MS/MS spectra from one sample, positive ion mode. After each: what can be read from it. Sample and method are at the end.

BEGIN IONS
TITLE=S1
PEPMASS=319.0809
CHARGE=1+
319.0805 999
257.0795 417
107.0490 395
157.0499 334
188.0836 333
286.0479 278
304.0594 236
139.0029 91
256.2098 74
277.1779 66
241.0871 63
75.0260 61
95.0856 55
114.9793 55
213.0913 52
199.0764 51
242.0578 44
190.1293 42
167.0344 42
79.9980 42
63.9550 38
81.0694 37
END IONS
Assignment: Ion formula probably C16H15O7+. Estimated probability 0.81. RT 10.3 min.
Annotated peaks: 81.0694: C6H9+ | 107.0490: C7H7O+ | 157.0499: C7H9O4+ loss of C9H6O3 | 167.0344: C8H7O4+ loss of C8H8O3 | 188.0836: C12H12O2+• | 213.0913: C14H13O2+ loss of C2H2O5 | 242.0578: C14H10O4+• | 257.0795: C15H13O4+ loss of CH2O3 | 286.0479: C15H10O6+• | 319.0805: C16H15O7+ precursor
Candidates for C16H14O7 [M+H]+, with the chance of each: 0.13 Drimiopsin D, COc1c(O)cc2oc3c(OC)c(O)cc(C)c3c(=O)c2c1O | 0.09 9H-Xanthen-9-one, 1,3-dihydroxy-2,4,7-trimethoxy-, COc1ccc2oc3c(OC)c(O)c(OC)c(O)c3c(=O)c2c1 | 0.78 other

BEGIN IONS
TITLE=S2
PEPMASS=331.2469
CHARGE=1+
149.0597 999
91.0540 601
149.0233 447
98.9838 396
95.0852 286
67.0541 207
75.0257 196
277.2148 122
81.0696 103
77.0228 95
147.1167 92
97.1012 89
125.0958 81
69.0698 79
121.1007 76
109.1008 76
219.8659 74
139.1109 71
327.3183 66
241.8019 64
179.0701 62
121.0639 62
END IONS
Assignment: Likely formula C18H34O5 ([M+H]+, ion C18H35O5+). A better scan would help confirm this. Estimated probability 0.71. RT 10.3 min.
Annotated peaks: 67.0541: C5H7+ | 69.0698: C5H9+ | 77.0228: C2H5O3+ | 81.0696: C6H9+ | 91.0540: C7H7+ | 95.0852: C7H11+ | 97.1012: C7H13+ | 109.1008: C8H13+ | 121.0639: C8H9O+ | 121.1007: C9H13+ | 125.0958: C8H13O+ | 139.1109: C9H15O+ loss of C9H20O4 | 147.1167: C11H15+ loss of C7H20O5 | 149.0597: C9H9O2+ loss of C9H26O3 | 277.2148: C18H29O2+ loss of 3 H2O

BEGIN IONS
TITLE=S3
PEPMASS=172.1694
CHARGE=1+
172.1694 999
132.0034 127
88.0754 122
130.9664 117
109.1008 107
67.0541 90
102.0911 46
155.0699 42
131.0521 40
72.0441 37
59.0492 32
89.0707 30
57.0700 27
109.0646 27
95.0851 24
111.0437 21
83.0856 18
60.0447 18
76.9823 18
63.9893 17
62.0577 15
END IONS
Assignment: Likely formula C10H21NO ([M+H]+, ion C10H22NO+). Estimated probability 0.95. RT 10.4 min.
Annotated peaks: 57.0700: C4H9+ loss of C6H13NO | 59.0492: C3H7O+ loss of C7H15N | 60.0447: C2H6NO+ loss of C8H16 | 67.0541: C5H7+ loss of C5H15NO | 72.0441: C3H6NO+ loss of C7H16 | 83.0856: C6H11+ loss of C4H11NO | 88.0754: C4H10NO+ loss of C6H12 | 95.0851: C7H11+ loss of C3H11NO | 102.0911: C5H12NO+ loss of C5H10 | 109.1008: C8H13+ loss of C2H9NO | 172.1694: C10H22NO+ precursor
Candidates for C10H21NO [M+H]+, with the chance of each: 0.23 Decanamide, CCCCCCCCCC(N)=O | 0.77 other

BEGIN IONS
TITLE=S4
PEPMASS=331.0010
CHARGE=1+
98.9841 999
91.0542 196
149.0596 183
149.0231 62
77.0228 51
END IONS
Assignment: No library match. Formula: undetermined. By mass alone: 91.0542 C7H7+, 77.0228 C2H5O3+. RT 10.4 min.

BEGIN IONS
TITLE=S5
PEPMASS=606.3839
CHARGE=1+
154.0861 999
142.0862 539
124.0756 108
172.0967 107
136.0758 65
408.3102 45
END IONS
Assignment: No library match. Tentative formulas, best first: C30H56NO11+ (score 0.80, explains 93%). Under C30H56NO11+: fragments: 408.3102 C24H42NO4+, 172.0967 C8H14NO3+, 154.0861 C8H12NO2+. RT 10.4 min.

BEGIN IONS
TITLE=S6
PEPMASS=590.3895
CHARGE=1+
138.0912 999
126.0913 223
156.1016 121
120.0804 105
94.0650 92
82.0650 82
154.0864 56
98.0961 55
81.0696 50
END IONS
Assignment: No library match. Tentative formulas, best first: C30H56NO10+ (score 0.78, explains 86%). Under C30H56NO10+: peaks explained: 156.1016 C8H14NO2+, 154.0864 C8H12NO2+, 81.0696 C6H9+. RT 10.6 min.

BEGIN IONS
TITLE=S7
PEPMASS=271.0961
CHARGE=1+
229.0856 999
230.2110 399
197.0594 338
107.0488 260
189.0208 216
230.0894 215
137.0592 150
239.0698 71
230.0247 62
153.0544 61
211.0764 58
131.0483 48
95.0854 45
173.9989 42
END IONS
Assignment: Likely formula C16H14O4 ([M+H]+, ion C16H15O4+). Estimated probability 0.72. RT 10.6 min.
Annotated peaks: 107.0488: C7H7O+ loss of C9H8O3 | 131.0483: C9H7O+ loss of C7H8O3 | 137.0592: C8H9O2+ loss of C8H6O2 | 153.0544: C8H9O3+ loss of C8H6O | 197.0594: C13H9O2+ loss of C3H6O2 | 229.0856: C14H13O3+ loss of C2H2O | 239.0698: C15H11O3+ loss of CH4O

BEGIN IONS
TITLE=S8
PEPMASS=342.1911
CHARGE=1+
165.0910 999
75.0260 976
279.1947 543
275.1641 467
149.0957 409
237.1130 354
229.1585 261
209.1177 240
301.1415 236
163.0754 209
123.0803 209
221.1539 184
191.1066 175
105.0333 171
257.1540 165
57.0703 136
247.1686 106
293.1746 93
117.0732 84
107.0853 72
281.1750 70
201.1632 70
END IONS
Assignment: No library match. Formula: undetermined. By mass alone: 149.0957 C10H13O+, 123.0803 C8H11O+, 107.0853 C8H11+, 57.0703 C4H9+. RT 10.7 min.

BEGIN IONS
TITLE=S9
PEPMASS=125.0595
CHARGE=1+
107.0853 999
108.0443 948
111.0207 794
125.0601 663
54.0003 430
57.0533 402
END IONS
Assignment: Ion formula probably C7H9O2+. May be an in-source fragment. RT 10.9 min.

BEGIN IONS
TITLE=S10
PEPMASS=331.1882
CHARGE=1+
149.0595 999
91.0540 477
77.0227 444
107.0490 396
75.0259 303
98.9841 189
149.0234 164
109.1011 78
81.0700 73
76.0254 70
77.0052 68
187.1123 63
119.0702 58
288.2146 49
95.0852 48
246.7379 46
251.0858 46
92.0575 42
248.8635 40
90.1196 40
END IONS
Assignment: Likely formula C18H28O4 ([M+Na]+, ion C18H28NaO4+). This ion alone may not settle the call. Estimated probability 0.76. RT 11.0 min.
Annotated peaks: 77.0227: C2H5O3+ | 81.0700: C6H9+ | 91.0540: C7H7+ | 95.0852: C7H11+ | 107.0490: C7H7O+ | 109.1011: C8H13+ | 119.0702: C5H11O3+ | 149.0234: C8H5O3+ loss of C10H23NaO | 149.0595: C9H9O2+ loss of C9H19NaO2 | 187.1123: C13H15O+ loss of C5H13NaO3

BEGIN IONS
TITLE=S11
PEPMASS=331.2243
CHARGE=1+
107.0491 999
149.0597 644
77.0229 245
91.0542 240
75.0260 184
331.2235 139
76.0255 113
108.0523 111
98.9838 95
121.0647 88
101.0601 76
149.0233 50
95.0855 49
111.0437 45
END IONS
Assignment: Likely formula C19H32O3 ([M+Na]+, ion C19H32NaO3+). This ion alone may not settle the call. Estimated probability 0.78. RT 11.0 min.
Annotated peaks: 77.0229: C2H5O3+ | 91.0542: C7H7+ | 95.0855: C7H11+ | 101.0601: C5H9O2+ | 107.0491: C7H7O+ | 111.0437: C6H7O2+ | 121.0647: C8H9O+ | 149.0597: C9H9O2+ loss of C10H23NaO | 331.2235: C19H32NaO3+ precursor

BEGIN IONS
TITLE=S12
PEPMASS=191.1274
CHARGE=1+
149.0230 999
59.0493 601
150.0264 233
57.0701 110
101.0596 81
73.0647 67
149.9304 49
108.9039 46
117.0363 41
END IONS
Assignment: Likely formula C9H18O4 ([M+H]+, ion C9H19O4+). Much of the strong signal is not assigned to this ion. RT 11.2 min.

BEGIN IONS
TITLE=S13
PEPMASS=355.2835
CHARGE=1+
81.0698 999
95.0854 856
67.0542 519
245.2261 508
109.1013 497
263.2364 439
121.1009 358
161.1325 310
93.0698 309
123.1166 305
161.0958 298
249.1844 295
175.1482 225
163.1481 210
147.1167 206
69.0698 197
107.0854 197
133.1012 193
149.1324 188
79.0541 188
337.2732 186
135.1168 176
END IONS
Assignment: Likely formula C21H38O4 ([M+H]+, ion C21H39O4+). Estimated probability 0.95. RT 11.7 min.
Annotated peaks: 67.0542: C5H7+ | 69.0698: C5H9+ | 79.0541: C6H7+ | 81.0698: C6H9+ | 93.0698: C7H9+ | 95.0854: C7H11+ | 107.0854: C8H11+ | 109.1013: C8H13+ | 121.1009: C9H13+ | 123.1166: C9H15+ | 133.1012: C10H13+ | 135.1168: C10H15+ | 147.1167: C11H15+ | 149.1324: C11H17+ | 161.0958: C11H13O+ loss of C10H26O3 | 161.1325: C12H17+ loss of C9H22O4 | 163.1481: C12H19+ loss of C9H20O4 | 175.1482: C13H19+ loss of C8H20O4 | 245.2261: C18H29+ loss of C3H10O4 | 263.2364: C18H31O+ loss of C3H8O3 | 337.2732: C21H37O3+ loss of H2O

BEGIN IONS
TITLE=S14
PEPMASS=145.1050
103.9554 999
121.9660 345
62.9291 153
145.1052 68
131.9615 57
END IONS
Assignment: Ion formula probably C7H14NO2+. What was isolated is the M+1 isotope of that ion. RT 12.6 min.

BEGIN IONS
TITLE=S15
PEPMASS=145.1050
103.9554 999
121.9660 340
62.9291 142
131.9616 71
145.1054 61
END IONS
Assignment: Ion formula probably C7H14NO2+. What was isolated is the M+1 isotope of that ion. RT 13.8 min.

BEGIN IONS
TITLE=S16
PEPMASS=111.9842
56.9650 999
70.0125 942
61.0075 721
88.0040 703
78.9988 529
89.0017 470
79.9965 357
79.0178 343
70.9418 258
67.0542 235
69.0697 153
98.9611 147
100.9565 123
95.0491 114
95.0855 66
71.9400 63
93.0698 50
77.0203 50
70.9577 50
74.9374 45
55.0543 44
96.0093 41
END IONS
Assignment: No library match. Formula: undetermined. RT 14.9 min.

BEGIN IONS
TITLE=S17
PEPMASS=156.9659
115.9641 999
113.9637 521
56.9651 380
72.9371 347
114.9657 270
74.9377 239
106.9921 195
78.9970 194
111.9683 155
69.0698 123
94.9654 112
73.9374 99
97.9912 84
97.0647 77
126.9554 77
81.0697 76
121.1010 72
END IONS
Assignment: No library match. Formula: undetermined. RT 15.0 min.

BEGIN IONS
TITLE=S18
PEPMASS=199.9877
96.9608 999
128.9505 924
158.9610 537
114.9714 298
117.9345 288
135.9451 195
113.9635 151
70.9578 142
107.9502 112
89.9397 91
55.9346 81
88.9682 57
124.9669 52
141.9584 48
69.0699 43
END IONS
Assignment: Reads as inorganic or metal-containing ion. Estimated probability 0.80. RT 15.0 min.

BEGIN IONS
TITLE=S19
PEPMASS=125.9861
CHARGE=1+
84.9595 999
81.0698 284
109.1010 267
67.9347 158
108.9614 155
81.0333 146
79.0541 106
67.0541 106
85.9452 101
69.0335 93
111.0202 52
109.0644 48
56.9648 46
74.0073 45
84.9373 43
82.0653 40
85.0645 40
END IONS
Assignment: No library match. Formula: undetermined. RT 15.0 min.

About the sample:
Listed for the study as a whole: Aspergillaceae sp., Meruliaceae sp.
Mass spectrometer: Q Exactive Plus
Extract: 50/50 methanol/water
Material: unwetted wood shavings
Data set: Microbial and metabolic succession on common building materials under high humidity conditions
